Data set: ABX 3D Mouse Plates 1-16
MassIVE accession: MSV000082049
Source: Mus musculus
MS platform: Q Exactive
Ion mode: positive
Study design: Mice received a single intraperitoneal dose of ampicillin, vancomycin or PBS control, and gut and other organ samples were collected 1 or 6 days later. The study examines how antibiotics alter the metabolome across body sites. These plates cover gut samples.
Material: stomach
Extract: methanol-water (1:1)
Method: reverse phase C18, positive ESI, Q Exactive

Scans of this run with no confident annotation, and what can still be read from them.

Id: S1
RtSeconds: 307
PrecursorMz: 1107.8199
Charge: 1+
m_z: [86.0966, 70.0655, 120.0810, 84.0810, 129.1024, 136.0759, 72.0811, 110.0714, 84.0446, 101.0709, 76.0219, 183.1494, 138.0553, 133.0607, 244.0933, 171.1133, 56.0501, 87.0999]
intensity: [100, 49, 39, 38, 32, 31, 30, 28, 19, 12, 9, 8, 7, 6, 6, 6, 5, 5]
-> By mass alone: 171.1133 C8H15N2O2+, 138.0553 C7H8NO2+, 136.0759 C8H10NO+, 120.0810 C8H10N+, 110.0714 C5H8N3+, 101.0709 C4H9N2O+, 86.0966 C5H12N+, 84.0810 C5H10N+, 84.0446 C4H6NO+, 72.0811 C4H10N+, 70.0655 C4H8N+, 56.0501 C3H6N+. Possible markers: 136.0759 (tyrosine immonium), 120.0810 (phenylalanine immonium), 110.0714 (histidine immonium).

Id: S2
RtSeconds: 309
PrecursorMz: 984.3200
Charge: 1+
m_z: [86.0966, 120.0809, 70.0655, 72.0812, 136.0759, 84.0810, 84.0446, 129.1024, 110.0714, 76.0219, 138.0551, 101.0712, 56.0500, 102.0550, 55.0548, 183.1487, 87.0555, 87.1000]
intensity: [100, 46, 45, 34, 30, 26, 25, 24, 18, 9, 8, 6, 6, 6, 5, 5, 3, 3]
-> By mass alone: 138.0551 C7H8NO2+, 136.0759 C8H10NO+, 120.0809 C8H10N+, 110.0714 C5H8N3+, 102.0550 C4H8NO2+, 101.0712 C4H9N2O+, 86.0966 C5H12N+, 84.0810 C5H10N+, 84.0446 C4H6NO+, 72.0812 C4H10N+, 70.0655 C4H8N+, 56.0500 C3H6N+. Possible markers: 136.0759 (tyrosine immonium), 120.0809 (phenylalanine immonium), 110.0714 (histidine immonium).

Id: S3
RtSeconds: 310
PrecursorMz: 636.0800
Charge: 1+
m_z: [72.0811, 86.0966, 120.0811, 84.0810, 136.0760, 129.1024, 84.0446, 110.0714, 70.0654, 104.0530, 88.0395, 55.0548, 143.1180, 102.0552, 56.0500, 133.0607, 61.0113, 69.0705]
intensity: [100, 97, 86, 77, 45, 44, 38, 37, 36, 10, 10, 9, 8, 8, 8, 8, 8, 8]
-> By mass alone: 143.1180 C7H15N2O+, 136.0760 C8H10NO+, 120.0811 C8H10N+, 110.0714 C5H8N3+, 102.0552 C4H8NO2+, 88.0395 C3H6NO2+, 86.0966 C5H12N+, 84.0810 C5H10N+, 84.0446 C4H6NO+, 72.0811 C4H10N+, 70.0654 C4H8N+, 69.0705 C5H9+, 56.0500 C3H6N+, 55.0548 C4H7+. Possible markers: 136.0760 (tyrosine immonium), 120.0811 (phenylalanine immonium), 110.0714 (histidine immonium).

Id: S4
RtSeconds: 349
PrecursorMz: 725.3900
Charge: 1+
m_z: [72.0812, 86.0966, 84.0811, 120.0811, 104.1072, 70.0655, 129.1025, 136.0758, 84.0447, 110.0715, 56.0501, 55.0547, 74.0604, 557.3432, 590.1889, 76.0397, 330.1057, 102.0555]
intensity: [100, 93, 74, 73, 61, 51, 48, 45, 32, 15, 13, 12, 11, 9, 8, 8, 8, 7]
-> By mass alone: 136.0758 C8H10NO+, 120.0811 C8H10N+, 110.0715 C5H8N3+, 104.1072 C5H14NO+, 102.0555 C4H8NO2+, 86.0966 C5H12N+, 84.0811 C5H10N+, 84.0447 C4H6NO+, 76.0397 C2H6NO2+, 74.0604 C3H8NO+, 72.0812 C4H10N+, 70.0655 C4H8N+, 56.0501 C3H6N+, 55.0547 C4H7+. Possible markers: 136.0758 (tyrosine immonium), 120.0811 (phenylalanine immonium), 110.0715 (histidine immonium).

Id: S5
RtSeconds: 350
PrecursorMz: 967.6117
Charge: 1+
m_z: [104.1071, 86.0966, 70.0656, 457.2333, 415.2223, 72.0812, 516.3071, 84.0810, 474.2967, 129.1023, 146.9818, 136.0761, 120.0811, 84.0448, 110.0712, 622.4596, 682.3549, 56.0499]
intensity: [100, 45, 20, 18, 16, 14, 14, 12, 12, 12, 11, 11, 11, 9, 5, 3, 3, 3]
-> By mass alone: 136.0761 C8H10NO+, 120.0811 C8H10N+, 110.0712 C5H8N3+, 104.1071 C5H14NO+, 86.0966 C5H12N+, 84.0810 C5H10N+, 84.0448 C4H6NO+, 72.0812 C4H10N+, 70.0656 C4H8N+. Possible markers: 104.1071 (choline), 86.0966 (leucine or isoleucine immonium), 70.0656 (proline immonium).

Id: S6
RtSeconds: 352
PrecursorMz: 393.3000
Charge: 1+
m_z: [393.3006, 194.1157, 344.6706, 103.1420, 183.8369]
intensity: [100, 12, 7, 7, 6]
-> Ion formula probably C24H41O4+.

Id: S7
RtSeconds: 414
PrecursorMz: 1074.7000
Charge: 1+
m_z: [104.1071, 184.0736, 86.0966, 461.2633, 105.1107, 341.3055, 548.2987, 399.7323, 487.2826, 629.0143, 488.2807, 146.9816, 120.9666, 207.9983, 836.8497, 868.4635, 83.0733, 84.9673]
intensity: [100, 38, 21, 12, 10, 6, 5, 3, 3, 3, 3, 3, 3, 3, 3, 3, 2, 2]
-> By mass alone: 104.1071 C5H14NO+, 86.0966 C5H12N+. Possible markers: 104.1071 (choline).

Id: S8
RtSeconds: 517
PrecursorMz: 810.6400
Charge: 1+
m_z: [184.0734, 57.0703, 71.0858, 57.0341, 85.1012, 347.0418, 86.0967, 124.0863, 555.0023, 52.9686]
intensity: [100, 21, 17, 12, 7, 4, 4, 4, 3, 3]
annotation: ["C5H15NO4P+", "C4H9+", "C5H11+", "C3H5O+", "C6H13+", null, null, null, null, null]
-> Ion formula probably C47H89NO7P+. Confidence 0.72.

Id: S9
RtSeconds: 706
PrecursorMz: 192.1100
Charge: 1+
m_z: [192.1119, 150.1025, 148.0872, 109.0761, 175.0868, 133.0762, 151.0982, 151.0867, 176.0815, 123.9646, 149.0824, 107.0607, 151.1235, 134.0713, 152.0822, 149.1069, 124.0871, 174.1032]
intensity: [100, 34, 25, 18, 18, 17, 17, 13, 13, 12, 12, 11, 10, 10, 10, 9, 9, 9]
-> Ranked ion formulas (unconfirmed): C8H15N3NaO+ (score 0.10, explains 49%). By mass alone: 150.1025 C8H12N3+, 134.0713 C7H8N3+, 124.0871 C6H10N3+, 109.0761 C6H9N2+.
